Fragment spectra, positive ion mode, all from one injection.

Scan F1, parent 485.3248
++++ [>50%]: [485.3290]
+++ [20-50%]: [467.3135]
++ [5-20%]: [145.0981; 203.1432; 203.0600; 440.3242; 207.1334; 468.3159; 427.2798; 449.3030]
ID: The ion is C30H45O5+. This ion alone may not settle the call. Observed at 4.2 min.

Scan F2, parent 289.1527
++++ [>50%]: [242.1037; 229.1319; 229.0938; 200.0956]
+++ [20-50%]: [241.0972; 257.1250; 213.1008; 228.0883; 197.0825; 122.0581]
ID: Precursor loses CH4O to 257.1250, C2H4O2 to 229.1319. Observed at 4.3 min.

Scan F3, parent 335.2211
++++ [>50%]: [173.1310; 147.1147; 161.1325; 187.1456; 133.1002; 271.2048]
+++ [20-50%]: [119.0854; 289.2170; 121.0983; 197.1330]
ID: Ion C20H31O4+, likely [M+H]+ of C20H30O4; structure open. Observed at 4.3 min.

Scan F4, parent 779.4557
++++ [>50%]: [471.3495 [C30H47O4+]]
+++ [20-50%]: [455.3589]
++ [5-20%]: [453.3330 [C30H45O3+]; 437.3430 [C30H45O2+]; 472.3539; 473.3578; 454.3273; 191.1736; 435.3224 [C30H43O2+]; 456.3677]
ID: Ion formula probably C42H67O13+. Confidence 0.81. Observed at 4.4 min.

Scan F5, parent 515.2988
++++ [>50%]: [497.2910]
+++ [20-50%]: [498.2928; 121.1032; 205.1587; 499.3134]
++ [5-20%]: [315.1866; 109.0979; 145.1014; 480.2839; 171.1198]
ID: The ion is C30H43O7+. Observed at 4.5 min.

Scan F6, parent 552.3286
++++ [>50%]: [184.0723 [C5H15NO4P+]]
++ [5-20%]: [552.3320 [C26H51NO9P+ precursor]; 104.1050; 185.0707; 534.3237; 155.1028]
+ [<5%]: [124.9971; 149.0899; 309.1758; 298.1717]
ID: Tentatively the lipid LPC 18:2;O2 (C26H50NO9P, [M+H]+). Confidence 0.68. Observed at 4.5 min.

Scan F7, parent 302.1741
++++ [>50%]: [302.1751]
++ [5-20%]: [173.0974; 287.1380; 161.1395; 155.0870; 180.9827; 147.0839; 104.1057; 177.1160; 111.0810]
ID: Ion formula probably C18H24NO3+. Observed at 4.5 min.

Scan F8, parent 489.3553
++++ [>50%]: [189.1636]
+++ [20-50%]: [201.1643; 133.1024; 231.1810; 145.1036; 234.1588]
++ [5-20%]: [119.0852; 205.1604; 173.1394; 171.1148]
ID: Small ions: 119.0852 C9H11+. Observed at 4.6 min.

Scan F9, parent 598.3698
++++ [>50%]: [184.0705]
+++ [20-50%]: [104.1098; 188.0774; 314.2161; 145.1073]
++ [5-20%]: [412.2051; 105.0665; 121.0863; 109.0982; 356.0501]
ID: Small ions: 145.1073 C5H13N4O+, 121.0863 C5H13O3+. Observed at 4.7 min.

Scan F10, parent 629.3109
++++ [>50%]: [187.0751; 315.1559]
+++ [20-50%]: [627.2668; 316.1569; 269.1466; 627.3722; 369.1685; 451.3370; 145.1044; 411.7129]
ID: The ion is C38H45O8+. A better scan would help confirm this. Some main peaks are unassigned, so the spectrum may be mixed. Observed at 4.7 min.

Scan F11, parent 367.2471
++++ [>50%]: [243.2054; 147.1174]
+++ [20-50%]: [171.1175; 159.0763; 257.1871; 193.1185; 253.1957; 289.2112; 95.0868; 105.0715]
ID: Ion formula probably C21H35O5+. Some main peaks are unassigned, so the spectrum may be mixed. Observed at 4.8 min.

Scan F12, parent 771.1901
++++ [>50%]: [177.0540 [C10H9O3+]]
+++ [20-50%]: [147.0438 [C9H7O2+]; 287.0526 [C15H11O6+]; 184.0717]
++ [5-20%]: [145.0267; 288.0519; 259.0531; 622.0343; 109.0649 [C7H9O+]; 178.0609]
ID: Ion formula probably C40H35O16+. Confidence 0.61. Observed at 4.8 min.
Possible structures for C40H34O16 [M+H]+ (probability): COc1cc(C=CC(=O)OCC2OC(Oc3c(-c4ccc(O)cc4)oc4cc(O)cc(O)c4c3=O)C(O)C(OC(=O)C=Cc3ccc(O)cc3)C2O)ccc1O 0.15; COc1cc(C=CC(=O)OC2C(O)C(COC(=O)C=Cc3ccc(O)cc3)OC(Oc3c(-c4ccc(O)cc4)oc4cc(O)cc(O)c4c3=O)C2O)ccc1O 0.04; something else 0.81

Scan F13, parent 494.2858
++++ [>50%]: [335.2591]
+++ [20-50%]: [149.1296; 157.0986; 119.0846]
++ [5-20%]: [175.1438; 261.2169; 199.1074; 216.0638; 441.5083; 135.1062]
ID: No annotation. Observed at 4.8 min.

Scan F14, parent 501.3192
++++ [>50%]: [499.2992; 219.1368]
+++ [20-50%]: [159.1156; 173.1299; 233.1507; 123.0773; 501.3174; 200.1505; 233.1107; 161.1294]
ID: Ion formula probably C30H45O6+. A better scan would help confirm this. Some main peaks are unassigned, so the spectrum may be mixed. Observed at 4.9 min.

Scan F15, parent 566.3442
++++ [>50%]: [184.0717 [C5H15NO4P+]]
++ [5-20%]: [566.3502 [C27H53NO9P+ precursor]; 104.1088; 148.0759 [C9H10NO+]; 185.0822 [C9H13O4+]; 159.1133; 563.3705; 385.1256; 503.2539; 304.1032]
ID: Ion C27H53NO9P+, likely [M+H]+ of C27H52NO9P; structure open. A better scan would help confirm this. Confidence 0.89. Observed at 5.0 min.

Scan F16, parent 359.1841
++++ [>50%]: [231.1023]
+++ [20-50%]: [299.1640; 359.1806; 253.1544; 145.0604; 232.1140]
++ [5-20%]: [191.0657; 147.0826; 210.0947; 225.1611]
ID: Ion formula probably C21H27O5+. Observed at 5.2 min.

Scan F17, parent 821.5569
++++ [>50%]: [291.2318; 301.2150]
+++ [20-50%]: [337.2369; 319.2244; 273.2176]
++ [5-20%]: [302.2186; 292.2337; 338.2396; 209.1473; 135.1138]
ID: No confident match or formula. Observed at 5.6 min.

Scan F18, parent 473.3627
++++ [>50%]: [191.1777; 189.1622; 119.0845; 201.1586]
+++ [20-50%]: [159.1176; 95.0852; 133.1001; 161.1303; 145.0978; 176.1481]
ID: The ion is C30H49O4+. Observed at 5.6 min.

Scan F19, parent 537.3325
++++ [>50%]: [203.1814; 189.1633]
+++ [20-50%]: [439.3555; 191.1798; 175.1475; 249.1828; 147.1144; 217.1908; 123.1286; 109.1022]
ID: Precursor loses H3PO4 to 439.3555. Small ions: 109.1022 C8H13+. Observed at 5.7 min.

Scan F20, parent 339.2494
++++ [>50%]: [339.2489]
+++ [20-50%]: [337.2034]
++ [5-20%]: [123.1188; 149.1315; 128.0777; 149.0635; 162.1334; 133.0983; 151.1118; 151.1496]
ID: Unknown. Observed at 5.8 min.

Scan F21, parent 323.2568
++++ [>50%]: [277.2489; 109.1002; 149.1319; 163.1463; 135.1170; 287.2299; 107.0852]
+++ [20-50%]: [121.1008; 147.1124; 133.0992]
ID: Ion C20H35O3+, likely [M+H]+ of C20H34O3; structure open. Some main peaks are unassigned, so the spectrum may be mixed. Observed at 5.8 min.

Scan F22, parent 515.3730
++++ [>50%]: [189.1621 [C14H21+]; 203.1789 [C15H23+]]
+++ [20-50%]: [177.1651 [C13H21+]; 201.1649 [C15H21+]; 119.0835]
++ [5-20%]: [215.1796 [C16H23+]; 149.1303; 187.1490 [C14H19+]; 261.2230 [C18H29O+]; 175.1496]
ID: Ion formula probably C32H51O5+. Confidence 0.87. Observed at 5.9 min.
Possible structures for C32H50O5 [M+H]+ (probability): CC(=O)OC1CCC2(C)C(CCC3(C)C2CC=C2C4C(C(=O)O)(CCC(C)C4(C)O)CCC23C)C1(C)C 0.13; 16-Acetylpriverogenin A, CC(=O)OC1CC2(C)C(=CCC3C4(C)CCC(O)C(C)(C)C4CCC32C)C2CC(C)(C)CC(O)C12C=O 0.08; something else 0.79

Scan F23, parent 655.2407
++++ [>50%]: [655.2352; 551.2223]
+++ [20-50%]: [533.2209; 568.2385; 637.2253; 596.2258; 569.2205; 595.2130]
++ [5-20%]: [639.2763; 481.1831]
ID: Not annotated. Observed at 6.0 min.

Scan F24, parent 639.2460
++++ [>50%]: [639.2452 [C35H35N4O8+ precursor]; 561.2136 [C33H29N4O5+ loss of C2H6O3]; 621.2332 [C35H33N4O7+ loss of H2O]]
+++ [20-50%]: [622.2382; 589.2140]
++ [5-20%]: [562.2143; 515.2102; 593.2380 [C34H33N4O6+ loss of CH2O2]; 590.2092; 579.2573]
ID: Ion formula probably C35H35N4O8+. Confidence 0.84. Observed at 6.1 min.
Possible structures for C35H34N4O8 [M+H]+ (probability): C=Cc1c(C)c2cc3nc(c4c5[nH]c(cc6nc(cc1[nH]2)C(C)(O)C6(O)CC)c(C)c5C(=O)C4(O)C(=O)OC)C(C=CC(=O)O)=C3C (in silico) 0.10; CCC1=C(C)c2cc3[nH]c(cc4nc(c5c6[nH]c(cc1n2)c(C)c6C(=O)C5(O)C(=O)OC)C(C=CC(=O)O)=C4C)c(C)c3C(O)CO (in silico) 0.05; something else 0.85

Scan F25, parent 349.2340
++++ [>50%]: [147.0428 [C9H7O2+]]
+++ [20-50%]: [205.9646]
++ [5-20%]: [189.0081; 169.1021 [C13H13+ loss of C8H20O4]; 119.0473; 204.0631; 291.1273; 319.2451; 349.2326; 312.3216]
ID: Ion formula probably C21H33O4+. A better scan would help confirm this. Confidence 0.77. Observed at 6.1 min.

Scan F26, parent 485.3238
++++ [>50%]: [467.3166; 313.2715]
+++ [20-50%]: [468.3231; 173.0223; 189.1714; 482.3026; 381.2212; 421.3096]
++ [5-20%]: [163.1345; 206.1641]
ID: Ion formula probably C30H45O5+. Observed at 6.1 min.

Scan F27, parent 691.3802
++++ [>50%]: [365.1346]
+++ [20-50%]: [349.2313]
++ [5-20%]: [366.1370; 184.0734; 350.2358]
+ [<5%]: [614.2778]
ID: Formula candidates: C34H60O12P+, score 0.09. Observed at 6.3 min.

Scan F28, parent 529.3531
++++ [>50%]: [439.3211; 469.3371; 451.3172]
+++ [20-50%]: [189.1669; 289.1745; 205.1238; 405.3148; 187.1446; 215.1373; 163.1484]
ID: Ion formula probably C32H49O6+. Observed at 6.4 min.

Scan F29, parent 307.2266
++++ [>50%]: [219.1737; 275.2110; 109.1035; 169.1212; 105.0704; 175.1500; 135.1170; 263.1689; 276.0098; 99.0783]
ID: Ion formula probably C19H31O3+. Some main peaks are unassigned, so the spectrum may be mixed. Observed at 6.8 min.

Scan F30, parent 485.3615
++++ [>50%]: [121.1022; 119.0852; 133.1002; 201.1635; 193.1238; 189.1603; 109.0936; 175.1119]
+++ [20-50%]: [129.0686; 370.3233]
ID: Ion formula probably C31H49O4+. Observed at 6.9 min.

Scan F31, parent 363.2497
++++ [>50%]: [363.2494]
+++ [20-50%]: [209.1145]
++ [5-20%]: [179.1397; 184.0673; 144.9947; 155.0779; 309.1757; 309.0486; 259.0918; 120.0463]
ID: Ion formula probably C20H36NaO4+. Observed at 7.1 min.

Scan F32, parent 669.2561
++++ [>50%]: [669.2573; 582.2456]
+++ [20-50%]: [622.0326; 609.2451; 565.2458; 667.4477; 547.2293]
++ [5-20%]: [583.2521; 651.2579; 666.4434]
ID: Precursor loses C3H2O3 to 583.2521. Observed at 7.1 min.

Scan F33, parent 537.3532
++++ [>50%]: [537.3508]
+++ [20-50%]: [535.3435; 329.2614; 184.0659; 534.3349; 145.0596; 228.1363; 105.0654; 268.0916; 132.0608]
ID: Ion formula probably C32H50NaO5+. This ion alone may not settle the call. Observed at 7.2 min.

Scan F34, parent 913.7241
++++ [>50%]: [411.3591 [C29H47O+]; 439.3541 [C30H47O2+]; 191.1790 [C14H23+]; 203.1770]
+++ [20-50%]: [249.1867 [C16H25O2+]; 440.3633; 465.3314; 205.1889; 412.3568; 95.0815]
ID: The ion is C60H97O6+. A better scan would help confirm this. Confidence 0.91. Observed at 7.3 min.

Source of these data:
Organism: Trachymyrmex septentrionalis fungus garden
Instrument: maXis
Sample metadata: material: fungus garden; latitude and longitude as deposited: 34.58 N, 78.45 W; extract: dichloromethane-methanol 2:1; method: reverse phase C18, ESI positive, maXis Q-TOF
Study: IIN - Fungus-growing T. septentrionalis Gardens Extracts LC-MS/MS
Tags: Trachymyrmex septentrionalis, Fungus-growing ants
